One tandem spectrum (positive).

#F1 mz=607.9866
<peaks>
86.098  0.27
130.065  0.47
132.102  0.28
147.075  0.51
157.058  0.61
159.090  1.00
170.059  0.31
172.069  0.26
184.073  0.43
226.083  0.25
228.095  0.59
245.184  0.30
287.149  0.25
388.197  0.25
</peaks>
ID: By mass alone: 147.075 C5H11N2O3+, 130.065 C9H8N+. Commonly read as 130.065 (indole methylene), though other structures fit. No confident formula. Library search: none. Eluted at 4.3 min.

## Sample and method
Source: Mus musculus
Acquired on: impact
Study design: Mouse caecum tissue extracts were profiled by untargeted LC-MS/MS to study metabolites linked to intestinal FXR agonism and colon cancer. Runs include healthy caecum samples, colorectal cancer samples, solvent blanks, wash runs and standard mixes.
Material: caecum tissue
Extract: methanol-water (1:1)
Method: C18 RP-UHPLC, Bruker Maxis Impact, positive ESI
Health: colorectal cancer
Data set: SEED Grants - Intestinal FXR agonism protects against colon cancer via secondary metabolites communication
